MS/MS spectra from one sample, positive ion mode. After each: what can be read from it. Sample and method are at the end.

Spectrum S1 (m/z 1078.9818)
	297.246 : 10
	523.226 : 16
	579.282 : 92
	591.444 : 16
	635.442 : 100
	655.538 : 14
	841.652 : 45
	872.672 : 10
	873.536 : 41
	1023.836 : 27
Ion formula probably C70H128NO6+. Much of the strong signal is not assigned to this ion. RT = 68.1 min

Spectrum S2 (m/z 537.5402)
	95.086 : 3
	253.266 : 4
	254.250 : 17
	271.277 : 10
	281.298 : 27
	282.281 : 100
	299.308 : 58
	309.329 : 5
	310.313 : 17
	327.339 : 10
Ion C34H69N2O2+, likely [M+H]+ of C34H68N2O2; structure open. Estimated probability 0.99. RT = 69.0 min.
Candidates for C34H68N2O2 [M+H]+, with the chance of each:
  N-[2-(hexadecanoylamino)ethyl]hexadecanamide, CCCCCCCCCCCCCCCC(=O)NCCNC(=O)CCCCCCCCCCCCCCC (0.30)
  CCCCCCCCCCCCCCCCCC(=O)NCCNC(=O)CCCCCCCCCCCCC (in silico) (0.04)
  other (0.66)
Fragment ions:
  327.339 C20H43N2O+
  310.313 C20H40NO+
  309.329 C20H41N2+
  299.308 C18H39N2O+
  282.281 C18H36NO+
  281.298 C18H37N2+
  271.277 C16H35N2O+
  254.250 C16H32NO+
  253.266 C16H33N2+

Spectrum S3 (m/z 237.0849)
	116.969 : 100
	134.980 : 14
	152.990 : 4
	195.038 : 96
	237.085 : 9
Reads as calcium adduct ion (CaC8H21O3S+). Estimated probability 0.93. RT = 69.1 min

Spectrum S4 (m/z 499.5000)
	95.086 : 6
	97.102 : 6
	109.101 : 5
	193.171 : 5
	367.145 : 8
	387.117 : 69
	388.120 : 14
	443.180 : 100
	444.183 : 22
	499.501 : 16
By mass alone: 97.102 C7H13+, 95.086 C7H11+. Formula: undetermined. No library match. RT = 69.3 min

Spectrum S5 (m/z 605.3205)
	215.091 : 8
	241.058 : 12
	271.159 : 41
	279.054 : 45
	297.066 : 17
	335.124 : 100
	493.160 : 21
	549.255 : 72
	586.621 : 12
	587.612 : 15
Ion formula C33H51O6P2+; adduct and structure open. This scan alone may not settle the call. RT = 69.5 min

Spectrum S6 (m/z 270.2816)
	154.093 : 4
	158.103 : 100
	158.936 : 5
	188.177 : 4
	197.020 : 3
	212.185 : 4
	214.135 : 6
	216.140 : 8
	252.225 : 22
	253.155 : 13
Ion formula probably C17H36NO+. Much of the strong signal is not assigned to this ion. RT = 69.6 min

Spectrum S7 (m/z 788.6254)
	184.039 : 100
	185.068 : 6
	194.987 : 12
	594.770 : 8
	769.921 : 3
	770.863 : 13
Tentatively the lipid PC 36:1 (C44H86NO8P, [M+H]+). Estimated probability 0.69. RT = 69.7 min.
Fragment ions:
  184.039 C4H11NO5P+

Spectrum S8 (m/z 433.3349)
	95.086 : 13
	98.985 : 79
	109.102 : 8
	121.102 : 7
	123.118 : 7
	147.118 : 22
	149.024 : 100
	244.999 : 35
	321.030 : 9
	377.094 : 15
By mass alone: 147.118 C11H15+, 123.118 C9H15+, 121.102 C9H13+, 109.102 C8H13+, 95.086 C7H11+. Formula: undetermined. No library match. RT = 70.3 min

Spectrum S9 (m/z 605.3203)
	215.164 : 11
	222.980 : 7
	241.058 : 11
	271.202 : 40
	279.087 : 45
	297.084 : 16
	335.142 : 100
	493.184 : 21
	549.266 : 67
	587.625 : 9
Ion formula C33H51O6P2+; adduct and structure open. This scan alone may not settle the call. RT = 70.8 min

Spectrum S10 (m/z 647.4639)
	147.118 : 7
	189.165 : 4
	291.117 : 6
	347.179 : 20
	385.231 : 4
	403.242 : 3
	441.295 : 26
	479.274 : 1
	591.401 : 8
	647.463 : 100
Tentatively Irgafos 168, CC(C)(C)c1ccc(OP(Oc2ccc(C(C)(C)C)cc2C(C)(C)C)Oc2ccc(C(C)(C)C)cc2C(C)(C)C)c(C(C)(C)C)c1 or a related isomer (C42H63O3P, [M+H]+). Estimated probability 0.61. RT = 70.9 min.
Candidates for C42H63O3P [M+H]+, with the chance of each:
  Irgafos 168, CC(C)(C)c1ccc(OP(Oc2ccc(C(C)(C)C)cc2C(C)(C)C)Oc2ccc(C(C)(C)C)cc2C(C)(C)C)c(C(C)(C)C)c1 (0.30)
  tris(3,5-ditert-butylphenyl) phosphite, CC(C)(C)c1cc(OP(Oc2cc(C(C)(C)C)cc(C(C)(C)C)c2)Oc2cc(C(C)(C)C)cc(C(C)(C)C)c2)cc(C(C)(C)C)c1 (0.04)
  other (0.66)
Fragment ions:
  647.463 C42H64O3P+ (precursor)
  591.401 C38H56O3P+ (loss of C4H8)
  479.274 C30H40O3P+ (loss of C12H24)
  403.242 C24H36O3P+
  347.179 C20H28O3P+
  291.117 C16H20O3P+
  189.165 C14H21+
  147.118 C11H15+

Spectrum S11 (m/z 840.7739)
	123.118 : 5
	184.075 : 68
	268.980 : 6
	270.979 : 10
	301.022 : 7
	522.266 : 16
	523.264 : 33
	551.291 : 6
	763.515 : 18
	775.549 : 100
By mass alone: 123.118 C9H15+. Formula: undetermined. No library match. RT = 71.0 min

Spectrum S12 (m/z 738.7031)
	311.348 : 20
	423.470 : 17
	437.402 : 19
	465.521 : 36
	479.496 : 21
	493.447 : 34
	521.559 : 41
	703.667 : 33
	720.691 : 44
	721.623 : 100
Ion formula probably C46H92NO5+. RT = 71.1 min

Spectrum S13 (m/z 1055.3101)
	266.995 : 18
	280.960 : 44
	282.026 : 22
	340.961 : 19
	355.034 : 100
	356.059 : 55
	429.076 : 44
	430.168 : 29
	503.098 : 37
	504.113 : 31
Likely siloxane background ion. This scan alone may not settle the call. Estimated probability 0.93. RT = 72.0 min

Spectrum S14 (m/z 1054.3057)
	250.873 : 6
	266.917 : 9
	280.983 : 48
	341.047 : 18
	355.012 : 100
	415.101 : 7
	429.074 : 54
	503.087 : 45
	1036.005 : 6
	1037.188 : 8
Likely siloxane background ion. This scan alone may not settle the call. Estimated probability 0.93. RT = 72.0 min

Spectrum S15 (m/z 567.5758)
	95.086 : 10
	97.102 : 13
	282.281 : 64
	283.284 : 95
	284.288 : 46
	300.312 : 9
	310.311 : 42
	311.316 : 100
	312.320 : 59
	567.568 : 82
Ion formula probably C36H73N2O2+. The selected precursor is its M+2 isotope peak. RT = 72.4 min

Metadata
Species: Mus musculus
Acquired on: LTQ Orbitrap Velos
Study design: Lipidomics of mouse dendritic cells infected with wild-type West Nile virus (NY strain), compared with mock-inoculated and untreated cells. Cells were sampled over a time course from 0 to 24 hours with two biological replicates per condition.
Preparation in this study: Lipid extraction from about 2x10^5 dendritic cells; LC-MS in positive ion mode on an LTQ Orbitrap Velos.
Run details: material: dendritic cells; treatment: West Nile virus wild type (WNV-NY); method: lipidomics, positive mode, LTQ Orbitrap Velos; time: 24 h
Title: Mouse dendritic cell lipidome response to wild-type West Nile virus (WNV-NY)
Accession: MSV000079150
